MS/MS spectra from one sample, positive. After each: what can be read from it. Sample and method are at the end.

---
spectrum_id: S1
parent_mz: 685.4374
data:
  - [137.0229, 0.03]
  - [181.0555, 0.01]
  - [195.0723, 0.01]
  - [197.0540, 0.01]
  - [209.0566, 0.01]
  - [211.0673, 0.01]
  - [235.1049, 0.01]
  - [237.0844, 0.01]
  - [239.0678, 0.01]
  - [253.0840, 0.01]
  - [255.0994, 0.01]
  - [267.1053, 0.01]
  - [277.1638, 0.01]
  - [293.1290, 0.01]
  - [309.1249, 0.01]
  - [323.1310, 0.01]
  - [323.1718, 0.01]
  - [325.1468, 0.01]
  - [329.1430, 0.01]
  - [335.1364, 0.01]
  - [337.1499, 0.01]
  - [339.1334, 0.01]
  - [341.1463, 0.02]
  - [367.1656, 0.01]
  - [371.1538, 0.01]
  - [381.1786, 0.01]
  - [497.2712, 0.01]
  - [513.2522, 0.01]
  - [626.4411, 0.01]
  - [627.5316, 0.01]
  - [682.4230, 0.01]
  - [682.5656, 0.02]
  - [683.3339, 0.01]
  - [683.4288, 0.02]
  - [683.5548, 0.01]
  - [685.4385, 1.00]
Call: Ion formula C42H63NaO4P+; adduct and structure open. Another ion of the same compound would help confirm this. RT 7.9 min.

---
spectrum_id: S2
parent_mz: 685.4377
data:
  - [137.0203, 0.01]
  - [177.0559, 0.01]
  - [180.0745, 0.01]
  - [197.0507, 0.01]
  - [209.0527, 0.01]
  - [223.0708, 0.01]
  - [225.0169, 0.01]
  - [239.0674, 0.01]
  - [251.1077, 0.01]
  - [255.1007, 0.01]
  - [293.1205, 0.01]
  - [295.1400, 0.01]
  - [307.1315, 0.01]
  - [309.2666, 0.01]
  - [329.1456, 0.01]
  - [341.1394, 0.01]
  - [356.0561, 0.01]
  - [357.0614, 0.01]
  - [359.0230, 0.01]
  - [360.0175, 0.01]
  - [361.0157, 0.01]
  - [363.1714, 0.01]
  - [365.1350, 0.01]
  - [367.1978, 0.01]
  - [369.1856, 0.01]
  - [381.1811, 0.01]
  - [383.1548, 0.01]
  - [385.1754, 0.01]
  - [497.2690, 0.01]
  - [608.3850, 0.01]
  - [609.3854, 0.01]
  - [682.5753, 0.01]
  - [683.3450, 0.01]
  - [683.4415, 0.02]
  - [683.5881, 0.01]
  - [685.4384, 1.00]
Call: Ion formula C42H63NaO4P+; adduct and structure open. Another ion of the same compound would help confirm this. RT 7.3 min.

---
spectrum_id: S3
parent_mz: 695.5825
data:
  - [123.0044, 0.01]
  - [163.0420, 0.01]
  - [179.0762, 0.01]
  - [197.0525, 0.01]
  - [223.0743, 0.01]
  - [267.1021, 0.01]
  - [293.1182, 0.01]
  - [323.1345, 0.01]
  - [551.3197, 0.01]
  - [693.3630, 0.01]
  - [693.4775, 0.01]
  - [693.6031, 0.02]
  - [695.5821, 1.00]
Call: Reads as inorganic or metal-containing ion. This scan alone may not settle the call. (p = 0.78). RT 8.3 min.

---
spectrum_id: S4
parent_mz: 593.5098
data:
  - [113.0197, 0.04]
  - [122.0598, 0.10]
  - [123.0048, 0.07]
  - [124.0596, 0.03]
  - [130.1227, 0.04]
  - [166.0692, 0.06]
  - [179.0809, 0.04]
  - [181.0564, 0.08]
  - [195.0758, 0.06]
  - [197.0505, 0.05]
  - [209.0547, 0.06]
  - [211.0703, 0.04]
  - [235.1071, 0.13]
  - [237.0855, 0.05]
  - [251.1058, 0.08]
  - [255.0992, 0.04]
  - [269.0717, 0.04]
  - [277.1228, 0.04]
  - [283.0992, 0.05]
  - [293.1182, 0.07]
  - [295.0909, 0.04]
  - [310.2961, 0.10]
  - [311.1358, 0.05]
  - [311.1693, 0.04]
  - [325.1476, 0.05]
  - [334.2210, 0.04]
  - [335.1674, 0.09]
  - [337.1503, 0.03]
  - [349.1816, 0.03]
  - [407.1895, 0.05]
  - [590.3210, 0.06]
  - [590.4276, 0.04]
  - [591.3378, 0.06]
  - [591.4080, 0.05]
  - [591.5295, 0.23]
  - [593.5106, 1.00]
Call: Low-mass fragments fit 130.1227 C7H16NO+, 122.0598 C7H8NO+. RT 8.3 min.

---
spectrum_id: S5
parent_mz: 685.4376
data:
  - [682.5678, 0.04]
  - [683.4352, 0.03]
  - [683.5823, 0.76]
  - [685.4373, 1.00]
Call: Ion formula C42H63NaO4P+; adduct and structure open. Another ion of the same compound would help confirm this. RT 7.5 min.

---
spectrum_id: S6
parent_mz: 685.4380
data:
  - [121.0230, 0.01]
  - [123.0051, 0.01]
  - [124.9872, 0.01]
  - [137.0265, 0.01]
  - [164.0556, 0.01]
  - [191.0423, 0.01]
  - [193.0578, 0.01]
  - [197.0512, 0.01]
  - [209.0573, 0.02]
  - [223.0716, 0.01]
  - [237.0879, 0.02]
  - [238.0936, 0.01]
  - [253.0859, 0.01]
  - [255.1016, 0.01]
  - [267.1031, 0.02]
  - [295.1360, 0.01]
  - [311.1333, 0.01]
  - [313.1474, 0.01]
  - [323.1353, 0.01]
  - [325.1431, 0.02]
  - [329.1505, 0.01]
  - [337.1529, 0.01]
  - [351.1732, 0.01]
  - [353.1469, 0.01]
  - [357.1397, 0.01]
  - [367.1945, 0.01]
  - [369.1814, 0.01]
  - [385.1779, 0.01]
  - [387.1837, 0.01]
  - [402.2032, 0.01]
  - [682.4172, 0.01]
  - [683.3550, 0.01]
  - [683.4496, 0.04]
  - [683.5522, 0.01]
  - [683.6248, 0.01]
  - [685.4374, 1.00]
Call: Best ion formula, uncertain: C42H63NaO4P+. Another ion of the same compound would help confirm this. RT 7.9 min.

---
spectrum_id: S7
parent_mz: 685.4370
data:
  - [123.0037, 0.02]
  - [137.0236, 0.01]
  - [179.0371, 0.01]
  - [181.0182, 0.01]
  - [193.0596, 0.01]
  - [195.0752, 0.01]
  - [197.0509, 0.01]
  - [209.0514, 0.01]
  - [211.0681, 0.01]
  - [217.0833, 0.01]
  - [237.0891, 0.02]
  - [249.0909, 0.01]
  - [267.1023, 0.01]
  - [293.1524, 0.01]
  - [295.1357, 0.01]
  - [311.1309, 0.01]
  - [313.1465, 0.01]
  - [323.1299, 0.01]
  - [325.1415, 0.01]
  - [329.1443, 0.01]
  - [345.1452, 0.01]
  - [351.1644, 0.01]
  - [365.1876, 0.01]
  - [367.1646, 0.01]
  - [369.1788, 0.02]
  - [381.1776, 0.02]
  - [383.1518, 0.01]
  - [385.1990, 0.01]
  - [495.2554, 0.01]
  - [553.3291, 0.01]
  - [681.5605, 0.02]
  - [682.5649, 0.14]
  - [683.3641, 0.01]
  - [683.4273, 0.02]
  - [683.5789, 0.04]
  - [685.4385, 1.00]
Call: Ion formula C42H63NaO4P+; adduct and structure open. Another ion of the same compound would help confirm this. RT 7.8 min.

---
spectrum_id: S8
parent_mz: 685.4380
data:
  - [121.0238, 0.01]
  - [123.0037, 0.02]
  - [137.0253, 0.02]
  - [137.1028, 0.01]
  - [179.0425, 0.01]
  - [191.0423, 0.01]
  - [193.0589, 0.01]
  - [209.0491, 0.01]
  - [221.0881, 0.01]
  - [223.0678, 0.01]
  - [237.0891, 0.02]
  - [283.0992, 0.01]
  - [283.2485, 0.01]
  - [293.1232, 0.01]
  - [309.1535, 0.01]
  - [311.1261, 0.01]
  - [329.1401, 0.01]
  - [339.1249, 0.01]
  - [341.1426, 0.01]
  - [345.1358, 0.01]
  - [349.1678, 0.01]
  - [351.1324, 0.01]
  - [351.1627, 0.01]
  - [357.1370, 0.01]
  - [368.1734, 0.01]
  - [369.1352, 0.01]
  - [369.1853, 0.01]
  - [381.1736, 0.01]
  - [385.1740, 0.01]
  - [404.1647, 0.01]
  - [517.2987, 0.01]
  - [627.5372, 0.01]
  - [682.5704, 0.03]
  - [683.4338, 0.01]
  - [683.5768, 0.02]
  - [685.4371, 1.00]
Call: Ion formula C42H63NaO4P+; adduct and structure open. Another ion of the same compound would help confirm this. RT 7.8 min.

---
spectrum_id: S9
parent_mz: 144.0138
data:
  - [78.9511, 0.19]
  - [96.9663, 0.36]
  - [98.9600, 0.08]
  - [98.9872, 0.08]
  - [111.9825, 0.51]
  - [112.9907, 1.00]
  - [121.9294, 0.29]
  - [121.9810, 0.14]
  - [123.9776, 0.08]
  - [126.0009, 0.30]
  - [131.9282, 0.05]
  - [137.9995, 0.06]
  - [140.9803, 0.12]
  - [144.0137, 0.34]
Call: Reads as inorganic or metal-containing ion. (p = 0.80). RT 9.1 min.

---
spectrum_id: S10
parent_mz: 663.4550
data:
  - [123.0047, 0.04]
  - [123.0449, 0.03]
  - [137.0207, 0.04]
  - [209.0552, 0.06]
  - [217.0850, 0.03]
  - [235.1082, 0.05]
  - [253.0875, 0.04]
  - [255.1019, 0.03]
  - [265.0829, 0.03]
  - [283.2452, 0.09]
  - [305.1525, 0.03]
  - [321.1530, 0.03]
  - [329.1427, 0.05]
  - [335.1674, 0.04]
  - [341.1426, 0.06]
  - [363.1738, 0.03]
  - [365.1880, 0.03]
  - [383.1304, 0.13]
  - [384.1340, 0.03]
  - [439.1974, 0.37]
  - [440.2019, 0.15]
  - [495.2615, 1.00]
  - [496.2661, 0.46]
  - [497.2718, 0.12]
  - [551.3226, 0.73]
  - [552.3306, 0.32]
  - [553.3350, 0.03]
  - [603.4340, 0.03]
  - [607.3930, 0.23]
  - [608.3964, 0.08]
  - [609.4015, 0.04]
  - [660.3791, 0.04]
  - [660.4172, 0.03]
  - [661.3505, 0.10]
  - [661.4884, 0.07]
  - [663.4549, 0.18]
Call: Ion formula C42H64O4P+; adduct and structure open. This scan alone may not settle the call. Some main peaks are unassigned, so the spectrum may be mixed. RT 7.3 min.

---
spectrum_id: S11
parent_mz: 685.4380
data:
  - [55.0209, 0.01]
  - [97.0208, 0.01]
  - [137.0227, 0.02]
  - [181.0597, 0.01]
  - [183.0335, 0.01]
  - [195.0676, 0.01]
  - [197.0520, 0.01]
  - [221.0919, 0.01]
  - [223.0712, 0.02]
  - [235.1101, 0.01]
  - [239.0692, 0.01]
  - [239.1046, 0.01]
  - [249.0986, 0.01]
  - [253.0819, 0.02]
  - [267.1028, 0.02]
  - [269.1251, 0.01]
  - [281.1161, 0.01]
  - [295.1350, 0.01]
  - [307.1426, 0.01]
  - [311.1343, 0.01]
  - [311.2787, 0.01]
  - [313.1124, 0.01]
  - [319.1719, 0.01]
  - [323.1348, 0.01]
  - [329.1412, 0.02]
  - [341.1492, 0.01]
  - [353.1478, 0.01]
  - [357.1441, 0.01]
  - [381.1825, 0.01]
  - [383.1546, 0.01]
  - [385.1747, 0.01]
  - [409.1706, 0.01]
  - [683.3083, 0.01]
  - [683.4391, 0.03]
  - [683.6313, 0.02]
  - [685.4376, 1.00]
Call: Ion formula C42H63NaO4P+; adduct and structure open. Another ion of the same compound would help confirm this. RT 8.5 min.

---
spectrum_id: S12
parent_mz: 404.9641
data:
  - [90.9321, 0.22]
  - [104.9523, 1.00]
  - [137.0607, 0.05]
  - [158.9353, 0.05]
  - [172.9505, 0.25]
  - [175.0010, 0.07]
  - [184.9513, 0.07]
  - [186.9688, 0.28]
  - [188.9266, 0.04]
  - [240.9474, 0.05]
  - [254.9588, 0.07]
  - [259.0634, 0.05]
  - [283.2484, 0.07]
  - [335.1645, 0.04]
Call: Reads as inorganic or metal-containing ion. (p = 0.80). RT 8.9 min.

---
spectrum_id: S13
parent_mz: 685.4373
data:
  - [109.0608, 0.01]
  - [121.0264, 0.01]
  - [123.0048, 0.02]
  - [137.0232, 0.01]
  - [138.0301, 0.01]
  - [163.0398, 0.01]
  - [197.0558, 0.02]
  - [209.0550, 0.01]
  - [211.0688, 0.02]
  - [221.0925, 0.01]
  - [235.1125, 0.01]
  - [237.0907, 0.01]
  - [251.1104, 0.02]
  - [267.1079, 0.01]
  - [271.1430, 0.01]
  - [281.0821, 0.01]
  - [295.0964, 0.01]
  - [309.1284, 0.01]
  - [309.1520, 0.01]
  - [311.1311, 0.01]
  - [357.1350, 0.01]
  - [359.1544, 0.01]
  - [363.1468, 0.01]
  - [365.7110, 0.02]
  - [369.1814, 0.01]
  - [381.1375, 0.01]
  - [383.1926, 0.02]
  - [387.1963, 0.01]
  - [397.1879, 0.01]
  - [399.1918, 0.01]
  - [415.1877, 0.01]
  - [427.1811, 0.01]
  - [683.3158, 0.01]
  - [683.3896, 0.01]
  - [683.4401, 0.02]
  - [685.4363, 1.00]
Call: Best ion formula, uncertain: C42H63NaO4P+. Another ion of the same compound would help confirm this. RT 8.4 min.

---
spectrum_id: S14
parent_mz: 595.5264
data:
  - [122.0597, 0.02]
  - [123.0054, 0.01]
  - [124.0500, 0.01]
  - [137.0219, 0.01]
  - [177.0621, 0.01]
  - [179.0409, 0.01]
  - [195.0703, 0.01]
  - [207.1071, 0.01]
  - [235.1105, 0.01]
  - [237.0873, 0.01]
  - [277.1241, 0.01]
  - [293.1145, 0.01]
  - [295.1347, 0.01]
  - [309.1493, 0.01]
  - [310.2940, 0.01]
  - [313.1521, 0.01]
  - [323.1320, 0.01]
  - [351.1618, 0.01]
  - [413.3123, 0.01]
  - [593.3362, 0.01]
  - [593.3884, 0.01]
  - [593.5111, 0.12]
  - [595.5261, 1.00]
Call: Low-mass fragments fit 124.0500 C5H6N3O+, 122.0597 C7H8NO+. RT 8.0 min.

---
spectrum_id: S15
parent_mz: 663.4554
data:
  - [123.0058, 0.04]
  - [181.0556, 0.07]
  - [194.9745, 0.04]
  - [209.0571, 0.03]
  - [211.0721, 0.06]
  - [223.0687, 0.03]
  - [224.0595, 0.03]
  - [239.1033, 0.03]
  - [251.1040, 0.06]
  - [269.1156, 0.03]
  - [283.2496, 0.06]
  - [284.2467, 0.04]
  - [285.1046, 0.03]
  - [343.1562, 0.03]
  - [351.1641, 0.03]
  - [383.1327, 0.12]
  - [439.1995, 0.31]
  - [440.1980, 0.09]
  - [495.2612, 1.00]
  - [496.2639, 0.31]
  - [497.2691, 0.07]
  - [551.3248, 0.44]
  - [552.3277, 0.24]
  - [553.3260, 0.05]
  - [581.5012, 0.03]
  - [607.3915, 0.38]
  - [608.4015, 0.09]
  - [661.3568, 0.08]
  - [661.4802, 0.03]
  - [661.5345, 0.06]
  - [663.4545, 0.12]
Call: Ion formula C42H64O4P+; adduct and structure open. This scan alone may not settle the call. RT 7.3 min.

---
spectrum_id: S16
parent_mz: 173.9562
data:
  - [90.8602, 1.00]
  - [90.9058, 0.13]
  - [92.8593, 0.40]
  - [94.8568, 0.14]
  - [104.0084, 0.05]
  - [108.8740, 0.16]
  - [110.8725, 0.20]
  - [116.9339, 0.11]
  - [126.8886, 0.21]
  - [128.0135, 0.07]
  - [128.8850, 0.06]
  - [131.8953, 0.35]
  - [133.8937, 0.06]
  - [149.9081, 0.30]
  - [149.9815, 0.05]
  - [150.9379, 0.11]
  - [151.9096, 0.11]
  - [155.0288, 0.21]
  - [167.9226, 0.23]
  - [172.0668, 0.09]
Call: Reads as inorganic or metal-containing ion. (p = 0.80). RT 9.1 min.

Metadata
Species: Pseudo-nitzschia multistriata
MS platform: impact HD
Extract: methanol; C18 solid phase extraction
Material: culture supernatant (exometabolome)
Data set: Pseudo-nitzschia multistriata
